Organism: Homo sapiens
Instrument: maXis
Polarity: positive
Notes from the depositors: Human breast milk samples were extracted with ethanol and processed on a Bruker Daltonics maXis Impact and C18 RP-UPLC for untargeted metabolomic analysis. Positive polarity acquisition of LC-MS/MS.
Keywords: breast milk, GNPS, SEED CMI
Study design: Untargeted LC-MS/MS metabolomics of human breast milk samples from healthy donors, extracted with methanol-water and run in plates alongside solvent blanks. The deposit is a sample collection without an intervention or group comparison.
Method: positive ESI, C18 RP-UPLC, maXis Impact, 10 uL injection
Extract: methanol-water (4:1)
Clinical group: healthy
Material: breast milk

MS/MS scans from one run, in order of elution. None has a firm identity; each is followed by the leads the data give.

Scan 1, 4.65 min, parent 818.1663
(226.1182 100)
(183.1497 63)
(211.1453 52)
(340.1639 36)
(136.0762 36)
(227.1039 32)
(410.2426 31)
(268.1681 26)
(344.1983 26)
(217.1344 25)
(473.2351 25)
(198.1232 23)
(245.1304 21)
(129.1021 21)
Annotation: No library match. No confident formula. Fragments with one fitting formula: 136.0762 C8H10NO+. Commonly read as 136.0762 (tyrosine immonium), though other structures fit.

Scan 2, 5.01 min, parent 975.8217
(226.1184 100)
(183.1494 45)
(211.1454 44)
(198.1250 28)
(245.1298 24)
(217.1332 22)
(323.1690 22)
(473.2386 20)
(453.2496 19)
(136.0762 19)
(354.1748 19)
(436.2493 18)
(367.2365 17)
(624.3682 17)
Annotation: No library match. No confident formula. Fragments with one fitting formula: 136.0762 C8H10NO+. Commonly read as 136.0762 (tyrosine immonium), though other structures fit.

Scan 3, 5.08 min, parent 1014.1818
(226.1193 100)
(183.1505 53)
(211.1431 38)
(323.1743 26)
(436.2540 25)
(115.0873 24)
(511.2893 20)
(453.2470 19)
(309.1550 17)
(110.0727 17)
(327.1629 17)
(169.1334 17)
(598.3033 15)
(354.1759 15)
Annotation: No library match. No confident formula. Fragments with one fitting formula: 115.0873 C5H11N2O+.

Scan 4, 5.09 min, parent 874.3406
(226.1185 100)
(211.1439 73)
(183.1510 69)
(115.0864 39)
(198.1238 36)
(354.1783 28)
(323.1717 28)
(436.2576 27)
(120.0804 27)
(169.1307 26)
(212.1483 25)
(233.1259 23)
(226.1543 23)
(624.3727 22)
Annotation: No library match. No confident formula. Fragments with one fitting formula: 120.0804 C8H10N+, 115.0864 C5H11N2O+. Commonly read as 120.0804 (phenylalanine immonium), though other structures fit.

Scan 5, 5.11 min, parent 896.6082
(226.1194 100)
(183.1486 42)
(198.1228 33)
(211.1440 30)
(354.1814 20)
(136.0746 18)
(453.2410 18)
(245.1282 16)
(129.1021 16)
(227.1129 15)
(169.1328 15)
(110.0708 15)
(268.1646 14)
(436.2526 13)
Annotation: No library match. No confident formula. Fragments with one fitting formula: 110.0708 C5H8N3+.

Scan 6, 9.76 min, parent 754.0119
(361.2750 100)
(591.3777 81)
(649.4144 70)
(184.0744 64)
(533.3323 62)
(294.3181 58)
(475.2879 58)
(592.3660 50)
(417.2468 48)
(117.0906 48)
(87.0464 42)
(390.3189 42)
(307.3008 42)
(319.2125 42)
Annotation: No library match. No confident formula.
